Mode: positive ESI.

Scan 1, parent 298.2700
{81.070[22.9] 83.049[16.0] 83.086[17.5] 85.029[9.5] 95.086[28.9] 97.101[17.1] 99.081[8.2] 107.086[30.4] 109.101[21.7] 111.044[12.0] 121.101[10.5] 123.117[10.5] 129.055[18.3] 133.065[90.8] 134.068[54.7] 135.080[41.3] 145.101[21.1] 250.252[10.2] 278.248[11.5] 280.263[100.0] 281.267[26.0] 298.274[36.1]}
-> By mass alone: 97.101 C7H13+, 95.086 C7H11+, 85.029 C4H5O2+, 83.086 C6H11+, 83.049 C5H7O+, 81.070 C6H9+. Formula: undetermined. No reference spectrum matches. Eluted at 303 s.

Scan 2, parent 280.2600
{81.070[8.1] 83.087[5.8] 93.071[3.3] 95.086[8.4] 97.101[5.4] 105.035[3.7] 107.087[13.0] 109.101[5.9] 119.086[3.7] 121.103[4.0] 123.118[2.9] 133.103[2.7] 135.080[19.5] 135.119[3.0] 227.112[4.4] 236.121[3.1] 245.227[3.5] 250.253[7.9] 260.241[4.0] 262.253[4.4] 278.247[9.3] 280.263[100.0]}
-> Formula: undetermined. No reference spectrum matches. Eluted at 303 s.

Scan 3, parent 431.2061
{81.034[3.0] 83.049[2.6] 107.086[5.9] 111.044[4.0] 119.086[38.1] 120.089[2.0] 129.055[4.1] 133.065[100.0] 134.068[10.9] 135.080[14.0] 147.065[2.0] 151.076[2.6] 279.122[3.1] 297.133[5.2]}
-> Ion formula probably C24H31O7+. Eluted at 303 s.
Peaks:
297.133 C15H21O6+ loss of C9H10O
135.080 C9H11O+
133.065 C9H9O+
129.055 C6H9O3+
119.086 C9H11+
107.086 C8H11+

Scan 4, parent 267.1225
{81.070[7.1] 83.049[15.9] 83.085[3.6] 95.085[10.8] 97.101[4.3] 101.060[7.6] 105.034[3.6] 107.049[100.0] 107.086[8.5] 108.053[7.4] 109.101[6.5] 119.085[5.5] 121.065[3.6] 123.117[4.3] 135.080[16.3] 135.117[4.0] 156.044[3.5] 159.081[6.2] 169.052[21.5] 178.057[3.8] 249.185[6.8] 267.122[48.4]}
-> Ion formula probably C14H19O5+. Eluted at 304 s.
Peaks:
267.122 C14H19O5+ precursor
159.081 C11H11O+ loss of C3H8O4
135.080 C9H11O+ loss of C5H8O4
119.085 C9H11+ loss of C5H8O5
109.101 C8H13+ loss of C6H6O5
107.086 C8H11+ loss of C6H8O5
107.049 C7H7O+ loss of C7H12O4
101.060 C5H9O2+ loss of C9H10O3
97.101 C7H13+ loss of C7H6O5
95.085 C7H11+ loss of C7H8O5
83.049 C5H7O+ loss of C9H12O4
81.070 C6H9+ loss of C8H10O5

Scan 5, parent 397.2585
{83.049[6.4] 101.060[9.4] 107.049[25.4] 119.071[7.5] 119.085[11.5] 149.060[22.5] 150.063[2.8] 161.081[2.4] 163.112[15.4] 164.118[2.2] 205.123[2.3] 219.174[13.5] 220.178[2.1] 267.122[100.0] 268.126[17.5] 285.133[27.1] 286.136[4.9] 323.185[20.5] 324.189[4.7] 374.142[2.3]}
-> [M+H]+ of C22H36O6, probably CC(C)(C)c1cc(CCC(=O)OCC(CO)(CO)CO)cc(C(C)(C)C)c1O. Eluted at 304 s.
Peaks:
323.185 C18H27O5+ loss of C4H10O
285.133 C14H21O6+ loss of C8H16
267.122 C14H19O5+ loss of C8H18O
219.174 C15H23O+ (*Cc1cc(C(C)(C)C)c(O)c(C(C)(C)C)c1)
163.112 C11H15O+
149.060 C9H9O2+
119.085 C9H11+
119.071 C5H11O3+ (*CC(CO)(CO)CO)
107.049 C7H7O+ hydroxybenzyl
101.060 C5H9O2+
83.049 C5H7O+
Chance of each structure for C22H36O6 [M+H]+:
CC(C)(C)c1cc(CCC(=O)OCC(CO)(CO)CO)cc(C(C)(C)C)c1O (70%)
CC(C)(C)c1cc(CCC(=O)C(O)C(CO)(CO)CO)cc(C(C)(C)C)c1O (3%)
none of these (27%)

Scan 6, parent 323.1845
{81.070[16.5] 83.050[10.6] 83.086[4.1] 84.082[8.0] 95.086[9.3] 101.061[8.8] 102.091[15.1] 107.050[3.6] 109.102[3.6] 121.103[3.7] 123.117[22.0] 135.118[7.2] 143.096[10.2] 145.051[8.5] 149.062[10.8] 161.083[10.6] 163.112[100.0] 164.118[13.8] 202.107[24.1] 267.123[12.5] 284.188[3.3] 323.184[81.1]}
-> Ion formula probably C18H27O5+. This ion alone may not settle the call. Eluted at 305 s.
Peaks:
323.184 C18H27O5+ precursor
267.123 C14H19O5+ loss of C4H8
163.112 C11H15O+ loss of C7H12O4
95.086 C7H11+
83.086 C6H11+
83.050 C5H7O+
81.070 C6H9+

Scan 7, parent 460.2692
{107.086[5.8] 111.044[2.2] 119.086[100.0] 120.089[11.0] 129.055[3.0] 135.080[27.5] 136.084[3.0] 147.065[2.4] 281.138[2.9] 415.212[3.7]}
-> By mass alone: 119.086 C9H11+, 107.086 C8H11+. Formula: undetermined. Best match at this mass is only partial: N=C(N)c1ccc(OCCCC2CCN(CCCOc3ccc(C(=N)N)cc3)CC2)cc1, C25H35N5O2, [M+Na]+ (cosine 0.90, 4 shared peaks). Eluted at 306 s.

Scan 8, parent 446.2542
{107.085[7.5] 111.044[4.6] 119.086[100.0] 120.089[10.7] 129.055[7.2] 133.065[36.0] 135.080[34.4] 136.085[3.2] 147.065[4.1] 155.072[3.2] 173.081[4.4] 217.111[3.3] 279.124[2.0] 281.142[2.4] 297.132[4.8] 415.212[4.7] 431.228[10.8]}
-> Likely formula C25H32O6 ([M+NH4]+, ion C25H36NO6+). Eluted at 306 s.
Peaks:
431.228 C24H33NO6+•
415.212 C24H31O6+ loss of CH5N
297.132 C15H21O6+ loss of C10H15N
173.081 C8H13O4+
147.065 C6H11O4+
135.080 C9H11O+
133.065 C9H9O+
129.055 C6H9O3+
119.086 C9H11+
111.044 C6H7O2+
107.085 C8H11+
Chance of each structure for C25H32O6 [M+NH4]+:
Cc1ccc(C2OC(C(O)CO)C3OC(c4ccc(C)c(C)c4)OC(C)C3O2)cc1C (13%)
Cc1ccc(C2OC3COC(c4ccc(C(C)C)cc4)OC3C(C(O)CO)O2)cc1C (9%)
Cc1ccc(C2OCC3OC(c4ccc(C(C)C)cc4)OC(C(O)CO)C3O2)cc1C (5%)
none of these (73%)

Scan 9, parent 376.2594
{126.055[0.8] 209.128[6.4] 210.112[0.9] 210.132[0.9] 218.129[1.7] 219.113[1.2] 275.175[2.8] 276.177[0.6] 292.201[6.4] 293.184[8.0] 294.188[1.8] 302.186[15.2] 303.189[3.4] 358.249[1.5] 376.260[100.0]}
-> [M+H]+ of C21H33N3O3; best candidate, uncertain: CC(C)(C)C(=O)Nc1cc(NC(=O)C(C)(C)C)cc(NC(=O)C(C)(C)C)c1. Class: Benzene and substituted derivatives. Eluted at 307 s.
Peaks:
376.260 C21H34N3O3+ precursor
358.249 C21H32N3O2+ loss of H2O
302.186 C17H24N3O2+ loss of C4H10O
292.201 C16H26N3O2+ loss of C5H8O
275.175 C16H23N2O2+ loss of C5H11NO
219.113 C12H15N2O2+ loss of C9H19NO
218.129 C12H16N3O+ loss of C9H18O2
210.112 C11H16NO3+ loss of C10H18N2
209.128 C11H17N2O2+ loss of C10H17NO
126.055 C6H8NO2+
Chance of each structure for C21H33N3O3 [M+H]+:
CC(C)(C)C(=O)Nc1cc(NC(=O)C(C)(C)C)cc(NC(=O)C(C)(C)C)c1 (69%)
none of these (31%)

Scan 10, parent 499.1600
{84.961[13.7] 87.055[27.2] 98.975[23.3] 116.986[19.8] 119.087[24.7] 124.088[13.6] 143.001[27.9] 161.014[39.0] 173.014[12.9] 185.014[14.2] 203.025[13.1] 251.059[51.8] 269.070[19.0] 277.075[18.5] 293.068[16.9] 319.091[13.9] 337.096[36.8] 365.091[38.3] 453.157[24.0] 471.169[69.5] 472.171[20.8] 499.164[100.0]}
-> Reads as metal adduct ion. Eluted at 308 s.

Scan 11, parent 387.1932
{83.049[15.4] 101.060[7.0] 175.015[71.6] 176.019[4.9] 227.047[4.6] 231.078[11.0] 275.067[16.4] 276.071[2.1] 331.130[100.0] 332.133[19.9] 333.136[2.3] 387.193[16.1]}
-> Ion formula probably C19H32O6P+. Eluted at 312 s.
Peaks:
387.193 C19H32O6P+ precursor
331.130 C15H24O6P+ loss of C4H8
275.067 C11H16O6P+ loss of C8H16
231.078 C10H16O4P+ loss of C9H16O2
227.047 C10H12O4P+ loss of C9H20O2
175.015 C6H8O4P+
101.060 C5H9O2+
83.049 C5H7O+
Chance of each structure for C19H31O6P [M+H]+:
CC(C)(C)c1ccc(OP2(=O)OCC(CO)(CO)CO2)c(C(C)(C)C)c1 (in silico) (18%)
none of these (82%)

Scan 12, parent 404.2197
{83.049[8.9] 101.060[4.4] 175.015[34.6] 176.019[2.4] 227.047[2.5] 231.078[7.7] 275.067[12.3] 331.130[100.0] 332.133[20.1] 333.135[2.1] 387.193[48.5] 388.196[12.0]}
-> Reads as metal adduct ion. Eluted at 312 s.

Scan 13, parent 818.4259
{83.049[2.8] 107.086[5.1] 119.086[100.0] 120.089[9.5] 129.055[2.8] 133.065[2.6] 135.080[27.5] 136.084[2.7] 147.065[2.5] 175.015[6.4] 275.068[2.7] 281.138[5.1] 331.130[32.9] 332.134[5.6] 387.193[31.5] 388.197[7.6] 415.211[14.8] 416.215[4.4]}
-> By mass alone: 119.086 C9H11+, 107.086 C8H11+. Formula: undetermined. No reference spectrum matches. Eluted at 314 s.

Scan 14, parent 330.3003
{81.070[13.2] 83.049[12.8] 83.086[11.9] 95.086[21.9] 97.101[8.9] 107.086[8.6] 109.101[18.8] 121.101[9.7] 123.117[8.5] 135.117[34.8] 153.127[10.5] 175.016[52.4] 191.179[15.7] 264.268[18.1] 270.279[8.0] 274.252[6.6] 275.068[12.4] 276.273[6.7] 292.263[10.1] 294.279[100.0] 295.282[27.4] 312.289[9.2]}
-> Likely formula C19H39NO3 ([M+H]+, ion C19H40NO3+). Eluted at 314 s.
Peaks:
312.289 C19H38NO2+ loss of H2O
294.279 C19H36NO+ loss of 2 H2O
270.279 C17H36NO+ loss of C2H4O2
264.268 C18H34N+ loss of CH6O3
153.127 C10H17O+ loss of C9H23NO2
109.101 C8H13+
107.086 C8H11+
97.101 C7H13+
95.086 C7H11+
83.086 C6H11+
83.049 C5H7O+
81.070 C6H9+
Chance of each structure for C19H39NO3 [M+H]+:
Penaresidin A, CCC(C)C(O)CCCCCCCCCCC1NC(CO)C1O (5%)
CCC(C)CC(O)CCCCCCCCCC1NC(CO)C1O (3%)
none of these (92%)

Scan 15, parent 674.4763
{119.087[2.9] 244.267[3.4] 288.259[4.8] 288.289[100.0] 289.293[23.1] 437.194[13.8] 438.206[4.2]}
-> Tentative formulas, best first: C36H69NO8P+ (44% of fragment height). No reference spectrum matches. Eluted at 314 s.

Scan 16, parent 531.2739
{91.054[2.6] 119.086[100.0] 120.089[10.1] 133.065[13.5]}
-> By mass alone: 119.086 C9H11+. Tentative formulas, best first: C25H43N2O8S+ (100% of fragment height). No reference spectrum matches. Eluted at 317 s.

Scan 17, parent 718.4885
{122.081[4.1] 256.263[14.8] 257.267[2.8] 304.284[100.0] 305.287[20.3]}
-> Tentative formulas, best first: C41H68NO9+ (73% of fragment height). If right, neutral C41H67NO9, [M+H]+. Assuming C41H68NO9+: peaks explained: 304.284 C17H38NO3+, 256.263 C16H34NO+, 122.081 C4H12NO3+. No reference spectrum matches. Eluted at 317 s.

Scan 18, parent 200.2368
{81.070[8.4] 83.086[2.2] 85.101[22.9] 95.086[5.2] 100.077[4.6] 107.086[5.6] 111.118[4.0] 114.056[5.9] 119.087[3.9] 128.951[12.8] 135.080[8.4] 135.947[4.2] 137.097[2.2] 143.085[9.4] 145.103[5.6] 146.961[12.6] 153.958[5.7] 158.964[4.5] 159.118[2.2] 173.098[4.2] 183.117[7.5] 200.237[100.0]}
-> Ion formula probably C13H30N+. Eluted at 323 s.

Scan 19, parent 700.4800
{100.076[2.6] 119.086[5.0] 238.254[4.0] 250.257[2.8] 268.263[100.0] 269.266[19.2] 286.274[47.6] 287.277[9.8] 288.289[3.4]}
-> Tentative formulas, best first: C41H66NO8+ (69% of fragment height); C38H70NO8S+ (77% of fragment height). If right, neutral C41H65NO8, [M+H]+. Assuming C41H66NO8+: fragments: 286.274 C17H36NO2+, 268.263 C17H34NO+, 238.254 C16H32N+, 119.086 C9H11+. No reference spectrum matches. Eluted at 324 s.

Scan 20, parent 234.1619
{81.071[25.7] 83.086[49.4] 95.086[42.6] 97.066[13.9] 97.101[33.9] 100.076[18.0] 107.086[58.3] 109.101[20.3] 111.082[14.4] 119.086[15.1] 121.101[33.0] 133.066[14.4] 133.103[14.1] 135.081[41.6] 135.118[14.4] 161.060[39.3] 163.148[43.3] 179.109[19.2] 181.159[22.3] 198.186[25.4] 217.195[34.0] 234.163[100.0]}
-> Precursor loses HCl to 198.186. By mass alone: 163.148 C12H19+, 135.081 C9H11O+, 119.086 C9H11+, 109.101 C8H13+, 107.086 C8H11+, 97.101 C7H13+, 97.066 C6H9O+, 95.086 C7H11+, 83.086 C6H11+. Formula: undetermined. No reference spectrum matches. Eluted at 326 s.

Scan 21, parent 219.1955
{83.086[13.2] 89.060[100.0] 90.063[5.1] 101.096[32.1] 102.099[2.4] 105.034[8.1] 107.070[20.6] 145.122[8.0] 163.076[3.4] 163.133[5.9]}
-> [M+H]+ of C12H26O3, probably 1-[2-(2-butoxyethoxy)ethoxy]butane, CCCCOCCOCCOCCCC. Class: Organooxygen compounds. Eluted at 329 s.
Peaks:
163.133 C8H19O3+ (*OCCOCCOCCCC)
145.122 C8H17O2+ (*CCOCCOCCCC)
107.070 C4H11O3+ loss of C8H16
101.096 C6H13O+ (*CCOCCCC)
83.086 C6H11+ loss of C6H16O3
Chance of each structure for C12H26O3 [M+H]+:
1-[2-(2-butoxyethoxy)ethoxy]butane, CCCCOCCOCCOCCCC (71%)
none of these (29%)

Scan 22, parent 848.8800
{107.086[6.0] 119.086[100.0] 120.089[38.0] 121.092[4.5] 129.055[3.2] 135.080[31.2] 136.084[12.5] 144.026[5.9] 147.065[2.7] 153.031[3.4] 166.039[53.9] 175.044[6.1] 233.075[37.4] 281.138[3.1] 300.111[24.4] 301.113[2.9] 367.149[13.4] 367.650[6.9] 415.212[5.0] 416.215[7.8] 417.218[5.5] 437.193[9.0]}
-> By mass alone: 119.086 C9H11+, 107.086 C8H11+. Formula: undetermined. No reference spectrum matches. Eluted at 329 s.

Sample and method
Listed for the study as a whole: Homo sapiens, Propionibacterium acnes
Mass spectrometer: Q Exactive
Preparation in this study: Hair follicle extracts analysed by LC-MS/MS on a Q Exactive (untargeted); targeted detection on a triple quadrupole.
Material: hair follicle extract
Data set: hair follicles propimycin detection
